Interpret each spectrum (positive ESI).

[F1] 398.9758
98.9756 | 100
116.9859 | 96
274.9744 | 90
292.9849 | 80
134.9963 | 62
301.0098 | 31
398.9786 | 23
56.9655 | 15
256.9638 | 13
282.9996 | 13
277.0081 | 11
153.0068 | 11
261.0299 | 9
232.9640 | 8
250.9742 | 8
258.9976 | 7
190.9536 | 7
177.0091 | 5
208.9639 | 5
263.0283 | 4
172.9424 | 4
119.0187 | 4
Reads as inorganic or metal-containing ion. Energy setting: 27.5.

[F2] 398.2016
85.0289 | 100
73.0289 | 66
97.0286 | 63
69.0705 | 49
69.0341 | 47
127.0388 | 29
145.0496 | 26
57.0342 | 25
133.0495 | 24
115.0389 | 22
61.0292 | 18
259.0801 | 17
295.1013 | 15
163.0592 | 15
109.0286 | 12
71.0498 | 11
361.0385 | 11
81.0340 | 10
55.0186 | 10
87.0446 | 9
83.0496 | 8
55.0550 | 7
[M+NH4]+ of C16H28O10; a weak lead is C=C(C)CCOC1OC(COC2OCC(O)C(O)C2O)C(O)C(O)C1O or something close to it. Likely class: Fatty Acyls. Energy setting: 27.5.
Peak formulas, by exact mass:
  163.0592 = C6H11O5+
  145.0496 = C6H9O4+
  133.0495 = C5H9O4+
  127.0388 = C6H7O3+
  115.0389 = C5H7O3+
  109.0286 = C6H5O2+
  97.0286 = C5H5O2+
  87.0446 = C4H7O2+
  85.0289 = C4H5O2+
  83.0496 = C5H7O+
  81.0340 = C5H5O+
  73.0289 = C3H5O2+
  71.0498 = C4H7O+
  69.0705 = C5H9+
  69.0341 = C4H5O+
  61.0292 = C2H5O2+
  57.0342 = C3H5O+
  55.0550 = C4H7+
  55.0186 = C3H3O+

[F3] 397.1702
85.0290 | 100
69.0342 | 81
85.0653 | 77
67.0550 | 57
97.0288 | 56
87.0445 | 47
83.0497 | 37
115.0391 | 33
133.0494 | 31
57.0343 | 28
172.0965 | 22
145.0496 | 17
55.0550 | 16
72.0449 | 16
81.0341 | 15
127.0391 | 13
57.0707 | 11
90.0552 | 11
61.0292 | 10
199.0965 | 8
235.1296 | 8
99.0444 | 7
Likely formula C16H28O11 ([M+H]+, ion C16H29O11+). Energy setting: 27.5.
Peak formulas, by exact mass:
  199.0965 = C10H15O4+
  145.0496 = C6H9O4+
  133.0494 = C5H9O4+
  127.0391 = C6H7O3+
  115.0391 = C5H7O3+
  99.0444 = C5H7O2+
  97.0288 = C5H5O2+
  87.0445 = C4H7O2+
  85.0653 = C5H9O+
  85.0290 = C4H5O2+
  83.0497 = C5H7O+
  81.0341 = C5H5O+
  69.0342 = C4H5O+
  67.0550 = C5H7+
  61.0292 = C2H5O2+
  57.0707 = C4H9+
  57.0343 = C3H5O+
  55.0550 = C4H7+

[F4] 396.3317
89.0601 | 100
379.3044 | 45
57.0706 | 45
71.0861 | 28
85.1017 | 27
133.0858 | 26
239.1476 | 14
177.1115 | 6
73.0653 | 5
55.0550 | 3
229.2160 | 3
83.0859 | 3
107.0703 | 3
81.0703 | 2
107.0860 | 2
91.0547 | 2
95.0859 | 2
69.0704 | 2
[M+NH4]+ of C20H42O6; a weak lead is 2-[2-[2-[2-(2-decoxyethoxy)ethoxy]ethoxy]ethoxy]ethanol, CCCCCCCCCCOCCOCCOCCOCCOCCO or something close to it. Likely class: Organooxygen compounds. Energy setting: 27.5.
Peak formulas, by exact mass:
  379.3044 = C20H43O6+
  177.1115 = C8H17O4+
  133.0858 = C6H13O3+
  89.0601 = C4H9O2+
  85.1017 = C6H13+
  73.0653 = C4H9O+
  71.0861 = C5H11+
  57.0706 = C4H9+
Structure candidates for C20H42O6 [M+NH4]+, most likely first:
  0.52 2-[2-[2-[2-(2-decoxyethoxy)ethoxy]ethoxy]ethoxy]ethanol, CCCCCCCCCCOCCOCCOCCOCCOCCO
  0.06 CCCCC(C)CCCCOCCOCCOCCOCCOCCO
  0.05 CCCCCCC(C)CCOCCOCCOCCOCCOCCO
  0.04 CC(C)CCCCCCCOCCOCCOCCOCCOCCO
  0.04 CCCCCC(C)CCCOCCOCCOCCOCCOCCO
  0.29 none of these

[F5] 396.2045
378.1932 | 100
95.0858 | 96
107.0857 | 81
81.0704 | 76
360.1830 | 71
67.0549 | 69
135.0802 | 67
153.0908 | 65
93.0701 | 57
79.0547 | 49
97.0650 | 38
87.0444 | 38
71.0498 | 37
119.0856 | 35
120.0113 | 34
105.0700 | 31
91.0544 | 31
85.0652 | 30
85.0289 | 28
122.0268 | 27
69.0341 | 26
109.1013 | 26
Losses from the precursor: 2 H2O to 360.1830. Low-mass fragments fit 135.0802 C9H11O+, 119.0856 C9H11+, 109.1013 C8H13+, 107.0857 C8H11+, 105.0700 C8H9+, 97.0650 C6H9O+, 95.0858 C7H11+, 93.0701 C7H9+, 91.0544 C7H7+, 87.0444 C4H7O2+, 85.0652 C5H9O+, 85.0289 C4H5O2+, 81.0704 C6H9+, 79.0547 C6H7+, 69.0341 C4H5O+. Commonly read as 91.0544 (benzyl or tropylium), though other structures fit. Candidate ion formulas, none certain: C19H31N3O4P+ (82% of fragment height); C20H31ClN3O3+ (82% of fragment height). Energy setting: 27.5.

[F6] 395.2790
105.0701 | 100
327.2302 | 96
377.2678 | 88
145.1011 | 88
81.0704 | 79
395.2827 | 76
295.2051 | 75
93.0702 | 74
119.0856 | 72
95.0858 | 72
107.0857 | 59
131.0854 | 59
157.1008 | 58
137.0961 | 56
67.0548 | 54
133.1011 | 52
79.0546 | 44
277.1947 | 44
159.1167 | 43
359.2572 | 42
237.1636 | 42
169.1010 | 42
Losses from the precursor: H2O to 377.2678, 2 H2O to 359.2572. Low-mass fragments fit 169.1010 C13H13+, 159.1167 C12H15+, 157.1008 C12H13+, 145.1011 C11H13+, 137.0961 C9H13O+, 133.1011 C10H13+, 131.0854 C10H11+, 119.0856 C9H11+, 107.0857 C8H11+, 105.0701 C8H9+, 95.0858 C7H11+, 93.0702 C7H9+, 81.0704 C6H9+, 79.0546 C6H7+, 67.0548 C5H7+. Energy setting: 27.5.

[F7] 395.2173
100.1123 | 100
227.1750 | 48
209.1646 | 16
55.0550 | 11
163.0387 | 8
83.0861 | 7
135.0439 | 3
Candidate ion formulas, none certain: C20H31N2O6+ (91% of fragment height). Top candidate: [M+H]+ of C20H30N2O6. If C20H31N2O6+: assigned ions: 227.1750 C12H23N2O2+, 209.1646 C12H21N2O+, 163.0387 C9H7O3+, 100.1123 C6H14N+, 83.0861 C6H11+, 55.0550 C4H7+. Energy setting: 27.5.

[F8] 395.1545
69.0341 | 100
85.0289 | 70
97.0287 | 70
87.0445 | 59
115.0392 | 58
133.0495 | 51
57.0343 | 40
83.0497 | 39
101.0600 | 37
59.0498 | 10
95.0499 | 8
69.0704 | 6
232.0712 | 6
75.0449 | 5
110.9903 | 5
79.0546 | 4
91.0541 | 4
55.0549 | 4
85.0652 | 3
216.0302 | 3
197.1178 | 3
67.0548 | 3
[M+H]+ of C16H26O11; a weak lead is 1-(3-Methyl-2-butenoyl)-6-apiosylglucose, CC(C)=CC(=O)OC1OC(COC2OCC(O)(CO)C2O)C(O)C(O)C1O or something close to it. Energy setting: 27.5.
Peak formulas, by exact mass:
  133.0495 = C5H9O4+
  115.0392 = C5H7O3+
  101.0600 = C5H9O2+
  97.0287 = C5H5O2+
  95.0499 = C6H7O+
  87.0445 = C4H7O2+
  85.0289 = C4H5O2+
  83.0497 = C5H7O+
  79.0546 = C6H7+
  75.0449 = C3H7O2+
  69.0704 = C5H9+
  69.0341 = C4H5O+
  59.0498 = C3H7O+
  57.0343 = C3H5O+
Structure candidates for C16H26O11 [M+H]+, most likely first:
  0.27 1-(3-Methyl-2-butenoyl)-6-apiosylglucose, CC(C)=CC(=O)OC1OC(COC2OCC(O)(CO)C2O)C(O)C(O)C1O
  0.73 none of these

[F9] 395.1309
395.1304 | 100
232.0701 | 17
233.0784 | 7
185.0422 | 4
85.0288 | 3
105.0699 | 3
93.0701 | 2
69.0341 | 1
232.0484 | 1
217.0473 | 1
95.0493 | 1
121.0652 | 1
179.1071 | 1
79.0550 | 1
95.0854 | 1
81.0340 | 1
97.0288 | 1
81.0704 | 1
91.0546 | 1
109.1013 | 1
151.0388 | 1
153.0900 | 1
[M+Na]+ of C17H24O9; probably Syringin, COc1cc(C=CCO)cc(OC)c1OC1OC(CO)C(O)C(O)C1O or a near isomer. Energy setting: 27.5.
Peak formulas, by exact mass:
  395.1304 = precursor
  233.0784 = C11H14NaO4+
  232.0701 = C11H13NaO4+•
  217.0473 = C10H10NaO4+
  185.0422 = C6H10NaO5+
  179.1071 = C11H15O2+
  151.0388 = C8H7O3+
  121.0652 = C8H9O+
  109.1013 = C8H13+
  105.0699 = C8H9+
  97.0288 = C5H5O2+
  95.0854 = C7H11+
  95.0493 = C6H7O+
  93.0701 = C7H9+
  91.0546 = C7H7+
  85.0288 = C4H5O2+
  81.0704 = C6H9+
  81.0340 = C5H5O+
  79.0550 = C6H7+
  69.0341 = C4H5O+
Structure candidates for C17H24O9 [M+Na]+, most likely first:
  0.78 Syringin, COc1cc(C=CCO)cc(OC)c1OC1OC(CO)C(O)C(O)C1O
  0.04 C=CC(O)c1cc(OC)c(OC2OC(CO)C(O)C(O)C2O)c(OC)c1
  0.18 none of these

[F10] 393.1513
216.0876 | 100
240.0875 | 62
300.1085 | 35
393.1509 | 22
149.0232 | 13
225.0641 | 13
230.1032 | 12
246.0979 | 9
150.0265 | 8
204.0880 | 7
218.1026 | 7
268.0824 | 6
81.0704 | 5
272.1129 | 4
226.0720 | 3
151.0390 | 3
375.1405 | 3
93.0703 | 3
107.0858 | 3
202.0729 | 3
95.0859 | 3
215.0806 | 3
Tentatively COC(=O)NC(C(=O)OC)C(O)Cc1c(C)nc2n(C)c3nc[nH]c3c(=O)n12 (C16H20N6O6, [M+H]+). Likely class: Carboxylic acids and derivatives. Energy setting: 27.5.
Peak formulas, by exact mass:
  393.1509 = precursor
  300.1085 = C14H14N5O3+
  272.1129 = C12H18NO6+
  218.1026 = C9H16NO5+
  204.0880 = C9H10N5O+
  149.0232 = C8H5O3+
  81.0704 = C6H9+
Structure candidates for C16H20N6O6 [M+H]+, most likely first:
  0.63 COC(=O)NC(C(=O)OC)C(O)Cc1c(C)nc2n(C)c3nc[nH]c3c(=O)n12
  0.03 COC(=O)NC(CC(O)c1c(C)nc2n(C)c3nc[nH]c3c(=O)n12)C(=O)OC (in silico)
  0.34 none of these

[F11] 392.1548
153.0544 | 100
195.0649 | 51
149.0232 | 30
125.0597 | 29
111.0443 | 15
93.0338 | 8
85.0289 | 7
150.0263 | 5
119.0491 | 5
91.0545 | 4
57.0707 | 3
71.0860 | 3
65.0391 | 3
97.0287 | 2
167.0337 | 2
[M+NH4]+ of C16H22O10; a weak lead is COc1cc(C(O)CC(=O)O)ccc1OC1OC(CO)C(O)C(O)C1O or something close to it. Likely class: Organooxygen compounds. Energy setting: 27.5.
Peak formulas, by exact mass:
  195.0649 = C10H11O4+
  153.0544 = C8H9O3+
  149.0232 = C8H5O3+
  125.0597 = C7H9O2+
  119.0491 = C8H7O+
  111.0443 = C6H7O2+
  93.0338 = C6H5O+
  85.0289 = C4H5O2+
Structure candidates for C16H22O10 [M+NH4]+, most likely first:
  0.21 COc1cc(C(O)CC(=O)O)ccc1OC1OC(CO)C(O)C(O)C1O
  0.79 none of these

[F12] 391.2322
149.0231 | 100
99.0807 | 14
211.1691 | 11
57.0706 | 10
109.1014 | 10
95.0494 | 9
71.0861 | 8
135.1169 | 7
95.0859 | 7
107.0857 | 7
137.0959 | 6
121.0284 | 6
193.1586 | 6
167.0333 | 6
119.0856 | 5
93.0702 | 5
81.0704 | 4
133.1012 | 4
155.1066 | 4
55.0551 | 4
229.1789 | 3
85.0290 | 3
Likely formula C19H34O8 ([M+H]+, ion C19H35O8+). Energy setting: 27.5.
Peak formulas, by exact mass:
  211.1691 = C13H23O2+
  193.1586 = C13H21O+
  167.0333 = C8H7O4+
  149.0231 = C8H5O3+
  137.0959 = C9H13O+
  135.1169 = C10H15+
  121.0284 = C7H5O2+
  119.0856 = C9H11+
  109.1014 = C8H13+
  107.0857 = C8H11+
  99.0807 = C6H11O+
  95.0859 = C7H11+
  95.0494 = C6H7O+
  93.0702 = C7H9+
  81.0704 = C6H9+
  71.0861 = C5H11+
  57.0706 = C4H9+

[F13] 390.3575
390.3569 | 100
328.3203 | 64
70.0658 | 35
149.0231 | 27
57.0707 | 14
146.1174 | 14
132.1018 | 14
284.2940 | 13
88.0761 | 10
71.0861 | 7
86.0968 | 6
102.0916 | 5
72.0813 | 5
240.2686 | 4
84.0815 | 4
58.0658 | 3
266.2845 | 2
[M+H]+ of C22H47NO4; probably CCCCCCCCCCCCCCN(CCOCCO)CCOCCO or a near isomer. Likely class: Organonitrogen compounds. Energy setting: 27.5.
Peak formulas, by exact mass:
  390.3569 = precursor
  328.3203 = C20H42NO2+
  240.2686 = C16H34N+
  146.1174 = C7H16NO2+
  132.1018 = C6H14NO2+
  102.0916 = C5H12NO+
  88.0761 = C4H10NO+
  86.0968 = C5H12N+
  84.0815 = C5H10N+
  72.0813 = C4H10N+
  71.0861 = C5H11+
  70.0658 = C4H8N+
  58.0658 = C3H8N+
  57.0707 = C4H9+
Structure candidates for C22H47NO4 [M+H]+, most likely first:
  0.74 CCCCCCCCCCCCCCN(CCOCCO)CCOCCO
  0.26 none of these

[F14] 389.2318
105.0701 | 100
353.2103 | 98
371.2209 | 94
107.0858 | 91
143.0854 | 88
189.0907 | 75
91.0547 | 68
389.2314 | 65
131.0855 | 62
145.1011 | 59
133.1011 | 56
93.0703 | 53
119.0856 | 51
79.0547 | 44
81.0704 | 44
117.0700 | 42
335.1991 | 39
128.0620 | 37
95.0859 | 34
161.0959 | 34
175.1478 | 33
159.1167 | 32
Likely formula C23H32O5 ([M+H]+, ion C23H33O5+). Likely class: Steroids and steroid derivatives. Energy setting: 27.5.
Peak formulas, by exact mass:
  389.2314 = precursor
  371.2209 = C23H31O4+
  353.2103 = C23H29O3+
  189.0907 = C12H13O2+
  175.1478 = C13H19+
  161.0959 = C11H13O+
  159.1167 = C12H15+
  145.1011 = C11H13+
  143.0854 = C11H11+
  133.1011 = C10H13+
  131.0855 = C10H11+
  128.0620 = C10H8+•
  119.0856 = C9H11+
  117.0700 = C9H9+
  107.0858 = C8H11+
  105.0701 = C8H9+
  95.0859 = C7H11+
  93.0703 = C7H9+
  91.0547 = C7H7+
  81.0704 = C6H9+
  79.0547 = C6H7+

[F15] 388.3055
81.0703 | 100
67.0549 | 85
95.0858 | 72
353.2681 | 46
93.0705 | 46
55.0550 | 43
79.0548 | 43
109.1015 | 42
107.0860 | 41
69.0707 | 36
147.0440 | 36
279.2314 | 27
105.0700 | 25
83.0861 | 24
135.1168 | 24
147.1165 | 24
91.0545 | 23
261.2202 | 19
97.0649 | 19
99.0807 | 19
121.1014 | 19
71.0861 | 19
Likely formula C21H38O5 ([M+NH4]+, ion C21H42NO5+). Energy setting: 27.5.
Peak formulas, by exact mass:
  353.2681 = C21H37O4+
  279.2314 = C18H31O2+
  147.1165 = C11H15+
  147.0440 = C9H7O2+
  135.1168 = C10H15+
  121.1014 = C9H13+
  109.1015 = C8H13+
  107.0860 = C8H11+
  105.0700 = C8H9+
  99.0807 = C6H11O+
  97.0649 = C6H9O+
  95.0858 = C7H11+
  93.0705 = C7H9+
  91.0545 = C7H7+
  83.0861 = C6H11+
  81.0703 = C6H9+
  79.0548 = C6H7+
  71.0861 = C5H11+
  69.0707 = C5H9+
  67.0549 = C5H7+
  55.0550 = C4H7+

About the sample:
Study organism: Crataegus pinnatifida
Mass spectrometer: Q Exactive
Dataset: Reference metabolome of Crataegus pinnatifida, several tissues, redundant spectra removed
